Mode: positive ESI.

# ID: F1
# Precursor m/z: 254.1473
[56.0489,8.9] (C3H6N+)
[66.0332,3.7]
[70.0648,8.4] (C4H8N+)
[72.0790,3.5]
[81.0443,5.3] (C4H5N2+)
[82.0523,4.3]
[83.0596,24.0] (C4H7N2+)
[84.0806,4.1] (C5H10N+)
[93.0444,17.2] (C5H5N2+)
[110.0719,100.0] (C5H8N3+)
[111.0736,5.3]
[116.0719,4.8]
[156.0773,15.3] (C6H10N3O2+)
[235.1191,10.3]
Interpretation: [M+Na]+ of C10H21N3O3; best candidate, uncertain: 2-amino-5-(5-aminopentylamino)-5-oxopentanoic acid, NCCCCCNC(=O)CCC(N)C(=O)O. This ion alone may not settle the call. Eluted at 75 s.

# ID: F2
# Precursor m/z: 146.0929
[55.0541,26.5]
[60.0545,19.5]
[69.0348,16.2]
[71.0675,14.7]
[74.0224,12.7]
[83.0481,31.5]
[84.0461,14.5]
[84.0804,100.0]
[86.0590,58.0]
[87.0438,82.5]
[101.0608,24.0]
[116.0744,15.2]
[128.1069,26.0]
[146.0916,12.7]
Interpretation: Likely formula C5H11N3O2 ([M+H]+, ion C5H12N3O2+). Eluted at 89 s.

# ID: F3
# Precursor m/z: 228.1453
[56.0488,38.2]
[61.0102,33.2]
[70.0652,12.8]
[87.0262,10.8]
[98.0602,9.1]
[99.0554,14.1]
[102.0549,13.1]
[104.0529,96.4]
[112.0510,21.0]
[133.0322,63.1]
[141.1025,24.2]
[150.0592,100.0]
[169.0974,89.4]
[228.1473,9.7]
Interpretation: Ion formula C9H18N5O2+; adduct and structure open. This scan alone may not settle the call. Some main peaks are unassigned, so the spectrum may be mixed. Eluted at 94 s.

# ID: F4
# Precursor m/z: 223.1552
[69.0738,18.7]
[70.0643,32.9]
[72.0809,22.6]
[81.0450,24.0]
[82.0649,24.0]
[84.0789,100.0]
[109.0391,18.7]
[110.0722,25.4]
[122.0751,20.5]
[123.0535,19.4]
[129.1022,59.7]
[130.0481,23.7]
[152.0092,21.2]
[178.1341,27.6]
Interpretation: Ion formula probably C11H19N4O+. This spectrum alone may not be enough to confirm it. Some main peaks are unassigned, so the spectrum may be mixed. Eluted at 104 s.

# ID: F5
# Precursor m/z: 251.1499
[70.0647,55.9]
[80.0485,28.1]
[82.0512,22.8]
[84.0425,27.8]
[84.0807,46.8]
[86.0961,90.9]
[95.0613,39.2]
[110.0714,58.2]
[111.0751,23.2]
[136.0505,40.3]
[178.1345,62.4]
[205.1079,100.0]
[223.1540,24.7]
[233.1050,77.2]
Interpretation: Losses from the precursor: C2H6O to 205.1079. Fragments with one fitting formula: 95.0613 C5H7N2+, 86.0961 C5H12N+, 84.0807 C5H10N+, 70.0647 C4H8N+. No confident formula. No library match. Eluted at 104 s.

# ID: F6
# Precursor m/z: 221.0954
[56.0484,16.6]
[61.0094,83.9]
[72.9358,11.5]
[91.0422,15.1] (C6H5N+•)
[92.0242,17.0]
[92.0480,14.1]
[104.0532,50.1] (C4H10NS+)
[106.0513,10.8]
[127.0868,20.6] (C6H11N2O+)
[130.0492,18.9] (C5H8NO3+)
[130.0694,10.8] (C6H12NS+)
[133.0318,83.2] (C5H9O2S+)
[150.0590,100.0] (C5H12NO2S+)
[175.0513,15.3]
Interpretation: Ion formula probably C8H17N2O3S+. Class: Carboxylic acids and derivatives. Eluted at 130 s.
Candidates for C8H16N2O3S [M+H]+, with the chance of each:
  Alanyl-methionine, CSCCC(NC(=O)C(C)N)C(=O)O: 38%
  2-(3-aminopropanoylamino)-4-methylsulfanylbutanoic acid, CSCCC(NC(=O)CCN)C(=O)O: 8%
  2-(ethylcarbamoylamino)-4-methylsulfanylbutanoic acid, CCNC(=O)NC(CCSC)C(=O)O: 4%
  not listed: 50%

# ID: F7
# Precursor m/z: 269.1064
[56.0490,18.7] (C3H6N+)
[81.0440,25.2] (C4H5N2+)
[82.0517,34.8]
[83.0592,15.7]
[84.0436,13.3] (C4H6NO+)
[93.0443,20.7] (C5H5N2+)
[104.0517,11.0]
[110.0719,100.0] (C5H8N3+)
[120.0564,15.7] (C6H6N3+)
[148.0870,12.6] (C8H10N3+)
[176.0806,11.9]
[193.1087,24.5] (C9H13N4O+)
[221.1037,42.3] (C10H13N4O2+)
[269.1057,36.3] (C11H17N4O2S+ (precursor))
Interpretation: Likely formula C11H16N4O2S ([M+H]+, ion C11H17N4O2S+). Eluted at 136 s.
Candidates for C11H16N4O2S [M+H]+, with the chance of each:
  CSCCC1NC(=O)C(Cc2cnc[nH]2)NC1=O (in silico): 11%
  not listed: 89%

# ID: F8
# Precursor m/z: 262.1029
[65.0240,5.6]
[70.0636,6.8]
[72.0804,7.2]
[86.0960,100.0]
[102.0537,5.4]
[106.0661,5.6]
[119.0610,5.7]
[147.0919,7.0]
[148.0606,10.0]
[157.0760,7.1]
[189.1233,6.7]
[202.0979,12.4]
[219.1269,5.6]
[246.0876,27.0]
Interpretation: Fragments with one fitting formula: 147.0919 C9H11N2+, 106.0661 C7H8N+, 86.0960 C5H12N+, 72.0804 C4H10N+. Ranked ion formulas (unconfirmed): C9H16N3O6+ 0.21. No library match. Eluted at 180 s.

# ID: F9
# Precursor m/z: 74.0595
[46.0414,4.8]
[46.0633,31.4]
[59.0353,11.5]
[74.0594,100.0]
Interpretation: Ion formula C3H8NO+; adduct and structure open. This scan alone may not settle the call. Eluted at 187 s.

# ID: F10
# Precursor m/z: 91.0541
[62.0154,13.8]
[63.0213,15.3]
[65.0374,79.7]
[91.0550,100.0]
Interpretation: Ion formula C7H7+; adduct and structure open. This scan alone may not settle the call. Eluted at 228 s.

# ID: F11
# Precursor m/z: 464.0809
[72.0798,12.8]
[84.0444,12.1] (C4H6NO+)
[88.0391,8.0] (C3H6NO2+)
[102.0551,7.5] (C4H8NO2+)
[127.0872,15.0] (C6H11N2O+)
[136.0630,8.8]
[160.0632,10.7]
[162.0780,36.7] (C7H8N5+)
[175.0907,12.8]
[188.0549,11.0]
[192.0513,10.1]
[203.0846,8.4]
[245.0770,18.6] (C9H13N2O6+)
[252.0724,100.0]
Interpretation: Likely N(6)-(1,2-dicarboxyethyl)-AMP, O=C(O)CC(Nc1ncnc2c1ncn2C1OC(COP(=O)(O)O)C(O)C1O)C(=O)O (C14H18N5O11P, [M+H]+). Class: Purine nucleotides. Eluted at 241 s.
Candidates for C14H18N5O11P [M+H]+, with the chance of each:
  N(6)-(1,2-dicarboxyethyl)-AMP, O=C(O)CC(Nc1ncnc2c1ncn2C1OC(COP(=O)(O)O)C(O)C1O)C(=O)O: 87%
  not listed: 13%

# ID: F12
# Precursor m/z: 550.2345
[72.0798,100.0]
[74.0596,21.8] (C3H8NO+)
[84.0443,44.7] (C4H6NO+)
[85.0405,11.3] (C3H5N2O+)
[106.0497,13.6] (C3H8NO3+)
[127.0504,11.4] (C5H7N2O2+)
[136.0436,10.6]
[142.0855,12.1]
[187.1079,11.4] (C8H15N2O3+)
[201.1240,15.9] (C9H17N2O3+)
[217.0817,96.1] (C8H13N2O5+)
[218.0822,16.1]
[229.1196,30.9] (C10H17N2O4+)
[316.1503,35.6] (C13H22N3O6+)
Interpretation: Likely formula C21H35N5O12 ([M+H]+, ion C21H36N5O12+). Eluted at 244 s.
Candidates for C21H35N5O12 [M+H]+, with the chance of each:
  CC(C)C(NC(=O)C(CC(=O)O)NC(=O)C(N)C(C)O)C(=O)NC(CCC(=O)O)C(=O)NC(CO)C(=O)O (in silico): 13%
  not listed: 87%

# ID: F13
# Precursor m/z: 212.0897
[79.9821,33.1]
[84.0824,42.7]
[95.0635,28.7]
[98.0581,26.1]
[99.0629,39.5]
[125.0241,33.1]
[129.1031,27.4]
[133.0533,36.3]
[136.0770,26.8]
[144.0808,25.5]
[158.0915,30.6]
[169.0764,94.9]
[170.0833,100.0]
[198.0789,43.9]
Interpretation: Ion formula C8H15NNaO4+; adduct and structure open. This ion alone may not settle the call. Some main peaks are unassigned, so the spectrum may be mixed. Eluted at 245 s.

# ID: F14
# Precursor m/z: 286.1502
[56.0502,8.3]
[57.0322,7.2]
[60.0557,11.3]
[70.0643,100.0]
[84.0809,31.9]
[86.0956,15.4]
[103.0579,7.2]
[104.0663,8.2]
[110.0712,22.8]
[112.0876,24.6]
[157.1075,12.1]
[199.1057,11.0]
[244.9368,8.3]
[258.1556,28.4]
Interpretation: Losses from the precursor: CO to 258.1556, C5H7NO3 to 157.1075. Fragments with one fitting formula: 110.0712 C5H8N3+, 86.0956 C5H12N+, 84.0809 C5H10N+, 70.0643 C4H8N+, 56.0502 C3H6N+. Ranked ion formulas (unconfirmed): C11H20N5O4+ 0.25; C10H24NO8+ 0.13. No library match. Eluted at 283 s.

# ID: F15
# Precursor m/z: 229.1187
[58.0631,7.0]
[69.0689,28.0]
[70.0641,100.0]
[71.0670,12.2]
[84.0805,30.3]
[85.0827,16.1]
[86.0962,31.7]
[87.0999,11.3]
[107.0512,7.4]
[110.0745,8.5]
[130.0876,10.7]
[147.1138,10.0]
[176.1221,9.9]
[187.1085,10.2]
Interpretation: Ion formula C10H17N2O4+; adduct and structure open. This scan alone may not settle the call. Eluted at 291 s.

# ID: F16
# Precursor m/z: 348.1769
[69.0691,8.8] (C5H9+)
[70.0647,4.8] (C4H8N+)
[74.0600,4.5] (C3H8NO+)
[84.0810,3.6]
[86.0959,100.0] (C5H12N+)
[87.0994,7.0]
[110.0708,3.3]
[120.0658,8.4] (C4H10NO3+)
[183.1139,3.7]
[201.1241,13.4] (C9H17N2O3+)
[217.0819,13.1] (C8H13N2O5+)
[229.1178,4.9] (C10H17N2O4+)
[235.0931,6.2] (C8H15N2O6+)
Interpretation: Tentatively Ile-Asp-Thr, CCC(C)C(N)C(=O)NC(CC(=O)O)C(=O)NC(C(=O)O)C(C)O or a related isomer (C14H25N3O7, [M+H]+). Eluted at 315 s.
Candidates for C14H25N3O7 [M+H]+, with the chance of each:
  Ile-Asp-Thr, CCC(C)C(N)C(=O)NC(CC(=O)O)C(=O)NC(C(=O)O)C(C)O: 35%
  Leu-Asp-Thr, CC(C)CC(N)C(=O)NC(CC(=O)O)C(=O)NC(C(=O)O)C(C)O: 5%
  not listed: 60%

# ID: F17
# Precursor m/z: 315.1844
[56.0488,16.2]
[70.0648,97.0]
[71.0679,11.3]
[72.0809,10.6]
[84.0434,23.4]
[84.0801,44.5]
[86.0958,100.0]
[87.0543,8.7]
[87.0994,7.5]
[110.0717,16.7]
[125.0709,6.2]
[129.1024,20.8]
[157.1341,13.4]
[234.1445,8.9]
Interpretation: Fragments with one fitting formula: 157.1341 C8H17N2O+, 86.0958 C5H12N+, 84.0801 C5H10N+, 72.0809 C4H10N+, 70.0648 C4H8N+, 56.0488 C3H6N+. Ranked ion formulas (unconfirmed): C14H27N4O2S+ 0.19. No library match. Eluted at 324 s.

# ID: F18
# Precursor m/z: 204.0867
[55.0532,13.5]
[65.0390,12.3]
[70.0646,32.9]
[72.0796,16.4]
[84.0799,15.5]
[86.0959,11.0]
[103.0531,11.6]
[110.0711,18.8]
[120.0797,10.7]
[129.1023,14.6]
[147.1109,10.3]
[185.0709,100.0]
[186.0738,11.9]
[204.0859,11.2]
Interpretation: Ion formula probably C8H14NO5+. Eluted at 327 s.

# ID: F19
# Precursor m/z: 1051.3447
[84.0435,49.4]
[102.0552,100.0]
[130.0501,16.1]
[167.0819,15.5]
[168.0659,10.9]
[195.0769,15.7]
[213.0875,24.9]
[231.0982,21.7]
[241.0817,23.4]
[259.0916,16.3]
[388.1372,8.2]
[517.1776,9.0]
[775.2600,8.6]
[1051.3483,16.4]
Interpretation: Fragments with one fitting formula: 168.0659 C8H10NO3+, 130.0501 C5H8NO3+, 102.0552 C4H8NO2+, 84.0435 C4H6NO+. No confident formula. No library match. Eluted at 337 s.

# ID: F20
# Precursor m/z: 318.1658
[56.0490,19.2] (C3H6N+)
[69.0697,10.5] (C5H9+)
[70.0648,27.0] (C4H8N+)
[84.0438,100.0] (C4H6NO+)
[84.0802,21.5] (C5H10N+)
[86.0959,81.0] (C5H12N+)
[102.0548,59.2] (C4H8NO2+)
[110.0711,11.4] (C5H8N3+)
[124.0387,11.2] (C6H6NO2+)
[129.1026,10.7] (C6H13N2O+)
[132.1016,28.3] (C6H14NO2+)
[141.0665,66.8] (C6H9N2O2+)
[159.0769,100.0] (C6H11N2O3+)
[187.0715,17.9] (C7H11N2O4+)
Interpretation: Tentatively Gly-Glu-Leu, CC(C)CC(NC(=O)C(CCC(=O)O)NC(=O)CN)C(=O)O or a related isomer (C13H23N3O6, [M+H]+). Class: Carboxylic acids and derivatives. Eluted at 341 s.
Candidates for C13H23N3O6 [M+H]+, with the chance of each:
  Gly-Glu-Leu, CC(C)CC(NC(=O)C(CCC(=O)O)NC(=O)CN)C(=O)O: 33%
  Gly-Glu-Ile, CCC(C)C(NC(=O)C(CCC(=O)O)NC(=O)CN)C(=O)O: 9%
  not listed: 58%

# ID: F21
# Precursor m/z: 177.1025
[60.9874,15.0]
[70.0635,31.2]
[77.0388,22.6] (C6H5+)
[79.0539,9.6] (C6H7+)
[86.0958,12.0]
[102.0472,9.3]
[105.0458,19.9] (C6H5N2+)
[120.0804,100.0] (C8H10N+)
[128.0539,10.6]
[128.0703,11.0]
[129.0544,11.0]
[130.0690,10.0]
[150.0927,10.3]
[160.0809,12.0]
Interpretation: Likely formula C10H12N2O ([M+H]+, ion C10H13N2O+). Eluted at 351 s.

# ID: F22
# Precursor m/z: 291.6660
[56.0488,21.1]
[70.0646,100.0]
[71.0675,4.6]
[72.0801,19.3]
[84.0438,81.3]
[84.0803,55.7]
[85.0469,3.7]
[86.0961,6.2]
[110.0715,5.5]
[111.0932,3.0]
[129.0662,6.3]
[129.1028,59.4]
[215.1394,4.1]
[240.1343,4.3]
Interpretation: Fragments with one fitting formula: 86.0961 C5H12N+, 84.0803 C5H10N+, 84.0438 C4H6NO+, 72.0801 C4H10N+, 70.0646 C4H8N+, 56.0488 C3H6N+. No confident formula. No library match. Eluted at 365 s.

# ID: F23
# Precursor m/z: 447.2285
[70.0645,100.0] (C4H8N+)
[72.0805,11.3] (C4H10N+)
[84.0438,10.0] (C4H6NO+)
[84.0800,5.7] (C5H10N+)
[86.0960,19.6] (C5H12N+)
[93.0446,4.9] (C5H5N2+)
[104.0529,7.0] (C4H10NS+)
[110.0714,43.5] (C5H8N3+)
[147.0764,6.2] (C5H11N2O3+)
[183.1501,24.4] (C10H19N2O+)
[211.1438,6.6] (C11H19N2O2+)
[244.1296,9.5] (C10H18N3O4+)
[245.1336,8.8]
[323.1831,4.8]
Interpretation: Ion formula probably C19H35N4O6S+. Eluted at 387 s.

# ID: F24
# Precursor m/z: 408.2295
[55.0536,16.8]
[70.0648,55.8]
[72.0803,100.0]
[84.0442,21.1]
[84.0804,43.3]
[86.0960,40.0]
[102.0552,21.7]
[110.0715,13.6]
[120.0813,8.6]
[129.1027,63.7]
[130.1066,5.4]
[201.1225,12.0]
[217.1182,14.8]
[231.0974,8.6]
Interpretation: Fragments with one fitting formula: 129.1027 C6H13N2O+, 120.0813 C8H10N+, 102.0552 C4H8NO2+, 86.0960 C5H12N+, 84.0804 C5H10N+, 84.0442 C4H6NO+, 72.0803 C4H10N+, 70.0648 C4H8N+, 55.0536 C4H7+. No confident formula. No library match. Eluted at 393 s.

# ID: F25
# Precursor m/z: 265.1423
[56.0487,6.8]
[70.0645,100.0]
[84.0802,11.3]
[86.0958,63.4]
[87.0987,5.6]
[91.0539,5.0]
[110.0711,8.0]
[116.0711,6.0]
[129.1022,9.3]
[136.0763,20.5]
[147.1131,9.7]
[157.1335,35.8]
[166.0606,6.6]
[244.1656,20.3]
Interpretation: Fragments with one fitting formula: 147.1131 C6H15N2O2+, 116.0711 C5H10NO2+, 110.0711 C5H8N3+, 86.0958 C5H12N+, 84.0802 C5H10N+, 70.0645 C4H8N+, 56.0487 C3H6N+. No confident formula. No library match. Eluted at 394 s.

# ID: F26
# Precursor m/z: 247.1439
[56.0493,33.3] (C3H6N+)
[61.0099,47.1]
[69.0694,18.8] (C5H9+)
[70.0644,78.4] (C4H8N+)
[72.0808,29.8] (C4H10N+)
[83.0598,31.0] (C4H7N2+)
[84.0441,22.0] (C4H6NO+)
[84.0799,57.3] (C5H10N+)
[86.0972,36.1] (C5H12N+)
[102.0457,18.4] (C8H6+•)
[110.0704,100.0]
[120.0808,29.0] (C8H10N+)
[129.1015,34.1] (C6H13N2O+)
[226.1607,20.0]
Interpretation: Ion formula probably C14H19N2O2+. This scan alone may not settle the call. Eluted at 395 s.

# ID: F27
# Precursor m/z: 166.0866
[53.0003,11.3]
[77.0387,30.7] (C6H5+)
[84.9585,20.8]
[94.0640,7.7]
[102.0458,19.0] (C8H6+•)
[103.0540,24.5] (C8H7+)
[117.0707,7.7]
[120.0808,100.0] (C8H10N+)
[121.0604,4.7]
[121.0770,17.5]
[125.9911,12.4]
Interpretation: Tentatively Phenylalanine, NC(Cc1ccccc1)C(=O)O or a related isomer (C9H11NO2, [M+H]+). Eluted at 403 s.
Candidates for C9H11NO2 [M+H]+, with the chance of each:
  Phenylalanine, NC(Cc1ccccc1)C(=O)O: 40%
  not listed: 60%

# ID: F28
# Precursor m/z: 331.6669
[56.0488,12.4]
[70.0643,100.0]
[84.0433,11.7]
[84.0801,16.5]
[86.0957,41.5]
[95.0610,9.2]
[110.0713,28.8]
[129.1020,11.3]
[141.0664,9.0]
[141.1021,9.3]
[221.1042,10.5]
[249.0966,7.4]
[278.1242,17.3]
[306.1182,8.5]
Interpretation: Fragments with one fitting formula: 95.0610 C5H7N2+, 86.0957 C5H12N+, 84.0801 C5H10N+, 70.0643 C4H8N+, 56.0488 C3H6N+. No confident formula. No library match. Eluted at 405 s.

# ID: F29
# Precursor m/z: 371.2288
[56.0490,15.0] (C3H6N+)
[61.0102,11.6]
[70.0276,10.7]
[70.0648,89.9] (C4H8N+)
[72.0803,24.2] (C4H10N+)
[84.0443,38.6] (C4H6NO+)
[84.0804,91.3] (C5H10N+)
[86.0954,29.0]
[110.0717,30.2] (C5H8N3+)
[129.1025,100.0] (C6H13N2O+)
[155.0823,23.2] (C7H11N2O2+)
[171.0770,14.2] (C7H11N2O3+)
[240.1344,25.5] (C11H18N3O3+)
[258.1464,13.5]
Interpretation: Likely formula C17H30N4O5 ([M+H]+, ion C17H31N4O5+). Eluted at 408 s.
Candidates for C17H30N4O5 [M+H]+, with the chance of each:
  CCC(C)C(NC(=O)C(CCCCN)NC(=O)C1CCC(=O)N1)C(=O)O (in silico): 6%
  CC(C)CC(NC(=O)C(CCCCN)NC(=O)C1CCC(=O)N1)C(=O)O (in silico): 4%
  not listed: 90%

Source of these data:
Organism or sample type: Pseudomonas aeruginosa
Acquired on: timsTOF Pro
Method: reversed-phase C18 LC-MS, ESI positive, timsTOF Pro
Strain: isolate MHH17767
Extract: methanol
Medium: LB medium
Material: bacterial cell pellet
Time: grown to OD600 about 2
Project: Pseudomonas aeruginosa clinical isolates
